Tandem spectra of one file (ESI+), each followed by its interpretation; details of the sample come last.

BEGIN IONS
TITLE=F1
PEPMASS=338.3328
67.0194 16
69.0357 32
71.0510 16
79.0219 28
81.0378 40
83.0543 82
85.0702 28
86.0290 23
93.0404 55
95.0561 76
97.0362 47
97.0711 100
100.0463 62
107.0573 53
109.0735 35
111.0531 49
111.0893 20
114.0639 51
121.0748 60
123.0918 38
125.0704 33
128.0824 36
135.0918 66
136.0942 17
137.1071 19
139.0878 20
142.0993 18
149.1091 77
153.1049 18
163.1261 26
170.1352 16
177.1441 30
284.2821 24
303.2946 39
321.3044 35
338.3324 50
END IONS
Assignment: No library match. Formula: undetermined. Losses from the precursor: NH3 to 321.3044, H2O + NH3 to 303.2946. By mass alone: 137.1071 C8H13N2+, 135.0918 C8H11N2+, 123.0918 C7H11N2+. Retention time: 412 s.

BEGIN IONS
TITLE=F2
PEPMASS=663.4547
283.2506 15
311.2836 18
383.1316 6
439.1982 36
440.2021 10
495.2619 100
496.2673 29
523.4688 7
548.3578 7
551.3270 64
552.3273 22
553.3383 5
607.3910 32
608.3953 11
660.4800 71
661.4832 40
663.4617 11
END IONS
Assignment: Composition C42H64O4P+; not identified further. This scan alone may not settle the call. Retention time: 422 s.

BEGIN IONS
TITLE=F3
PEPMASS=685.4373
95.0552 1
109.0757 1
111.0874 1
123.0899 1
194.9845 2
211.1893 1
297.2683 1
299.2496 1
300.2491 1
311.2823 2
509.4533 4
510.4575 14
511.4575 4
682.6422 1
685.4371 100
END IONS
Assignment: Composition C42H63NaO4P+; not identified further. This ion alone may not settle the call. Retention time: 420 s.

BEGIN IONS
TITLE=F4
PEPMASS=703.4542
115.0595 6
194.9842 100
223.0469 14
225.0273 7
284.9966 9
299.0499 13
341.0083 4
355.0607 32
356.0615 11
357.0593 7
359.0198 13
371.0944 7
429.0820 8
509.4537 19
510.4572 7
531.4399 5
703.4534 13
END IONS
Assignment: Ion formula probably C35H69NaO10P+. Retention time: 414 s.
Peaks:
  m/z 509.4537 C30H62NaO4+
  m/z 703.4534 precursor

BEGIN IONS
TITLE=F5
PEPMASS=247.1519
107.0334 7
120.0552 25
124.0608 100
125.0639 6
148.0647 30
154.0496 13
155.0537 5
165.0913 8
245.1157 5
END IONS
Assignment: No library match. Formula: undetermined. By mass alone: 107.0334 C3H7O4+. Retention time: 388 s.

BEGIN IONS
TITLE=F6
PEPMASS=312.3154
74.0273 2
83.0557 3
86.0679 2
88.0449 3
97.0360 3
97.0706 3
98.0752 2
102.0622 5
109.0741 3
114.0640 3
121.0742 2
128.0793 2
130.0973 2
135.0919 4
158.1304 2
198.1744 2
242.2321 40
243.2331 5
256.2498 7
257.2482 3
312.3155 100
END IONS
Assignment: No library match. Formula: undetermined. Retention time: 386 s.

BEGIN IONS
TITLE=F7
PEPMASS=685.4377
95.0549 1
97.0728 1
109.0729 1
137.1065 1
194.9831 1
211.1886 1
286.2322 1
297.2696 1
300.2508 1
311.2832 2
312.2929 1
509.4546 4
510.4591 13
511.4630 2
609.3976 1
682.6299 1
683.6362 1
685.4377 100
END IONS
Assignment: Ion formula probably C37H67O7P2+. This scan alone may not settle the call. Retention time: 421 s.

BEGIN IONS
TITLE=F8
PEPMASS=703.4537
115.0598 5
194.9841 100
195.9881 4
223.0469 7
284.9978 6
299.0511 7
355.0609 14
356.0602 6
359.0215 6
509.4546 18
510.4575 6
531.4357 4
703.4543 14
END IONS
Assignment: Ion formula probably C35H69NaO10P+. Retention time: 412 s.
Peaks:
  m/z 284.9978 C5H11NaO10P+
  m/z 299.0511 C7H17NaO9P+
  m/z 509.4546 C30H62NaO4+
  m/z 703.4543 precursor

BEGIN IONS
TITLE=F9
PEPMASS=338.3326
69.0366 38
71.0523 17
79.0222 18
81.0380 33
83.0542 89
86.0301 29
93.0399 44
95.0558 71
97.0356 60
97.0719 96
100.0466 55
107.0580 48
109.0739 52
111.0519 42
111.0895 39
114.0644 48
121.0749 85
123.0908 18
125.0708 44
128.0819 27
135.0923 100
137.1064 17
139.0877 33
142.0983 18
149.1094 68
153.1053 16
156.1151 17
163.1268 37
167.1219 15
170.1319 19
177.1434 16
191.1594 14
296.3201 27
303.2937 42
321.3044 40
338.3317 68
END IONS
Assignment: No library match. Formula: undetermined. Losses from the precursor: NH3 to 321.3044, H2O + NH3 to 303.2937. By mass alone: 128.0819 C5H10N3O+, 125.0708 C6H9N2O+. Retention time: 407 s.

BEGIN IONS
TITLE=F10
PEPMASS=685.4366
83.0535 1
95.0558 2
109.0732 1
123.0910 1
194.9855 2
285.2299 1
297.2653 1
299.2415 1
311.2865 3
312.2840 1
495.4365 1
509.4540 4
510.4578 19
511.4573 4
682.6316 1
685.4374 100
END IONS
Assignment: Composition C42H63NaO4P+; not identified further. This ion alone may not settle the call. Retention time: 418 s.

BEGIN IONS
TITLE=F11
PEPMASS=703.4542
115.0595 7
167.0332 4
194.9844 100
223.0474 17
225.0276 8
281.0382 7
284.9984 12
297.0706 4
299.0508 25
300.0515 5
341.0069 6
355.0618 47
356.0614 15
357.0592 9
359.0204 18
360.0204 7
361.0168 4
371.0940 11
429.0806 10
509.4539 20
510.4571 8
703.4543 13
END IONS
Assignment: Ion formula probably C35H69NaO10P+. Retention time: 415 s.
Peaks:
  m/z 167.0332 C8H7O4+
  m/z 284.9984 C5H11NaO10P+
  m/z 299.0508 C7H17NaO9P+
  m/z 509.4539 C30H62NaO4+
  m/z 703.4543 precursor

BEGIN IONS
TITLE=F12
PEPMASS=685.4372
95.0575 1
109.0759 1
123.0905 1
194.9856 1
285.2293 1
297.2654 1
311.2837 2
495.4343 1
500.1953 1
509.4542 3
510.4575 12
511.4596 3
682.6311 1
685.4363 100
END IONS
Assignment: Ion formula probably C37H67O7P2+. This scan alone may not settle the call. Retention time: 423 s.

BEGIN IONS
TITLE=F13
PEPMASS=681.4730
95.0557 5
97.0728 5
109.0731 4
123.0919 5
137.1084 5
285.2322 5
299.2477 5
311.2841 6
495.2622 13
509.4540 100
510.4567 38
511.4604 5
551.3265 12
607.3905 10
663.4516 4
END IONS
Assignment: Composition C35H70O10P+; not identified further. Retention time: 424 s.

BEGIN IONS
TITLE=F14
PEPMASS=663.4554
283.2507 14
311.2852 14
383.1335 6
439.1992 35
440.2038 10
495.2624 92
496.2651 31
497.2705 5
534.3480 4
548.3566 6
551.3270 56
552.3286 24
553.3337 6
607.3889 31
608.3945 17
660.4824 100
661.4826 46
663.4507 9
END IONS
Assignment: Ion C42H64O4P+, likely [M+H]+ of C42H63O4P; structure open. Retention time: 424 s.

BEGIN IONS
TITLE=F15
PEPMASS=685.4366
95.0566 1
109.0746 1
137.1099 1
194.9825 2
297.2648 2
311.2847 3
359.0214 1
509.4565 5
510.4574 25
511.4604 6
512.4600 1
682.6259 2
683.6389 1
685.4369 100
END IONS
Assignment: Composition C42H63NaO4P+; not identified further. This ion alone may not settle the call. Retention time: 418 s.

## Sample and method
Study organism: Skin microbe isolates
MS platform: impact HD
Run details: material: culture extract of skin isolate; medium: TSB; extract: SPE HLB, 100% MeOH elution; setting: human skin isolate
Data set: Human Skin Microbiome Isolates
Accession: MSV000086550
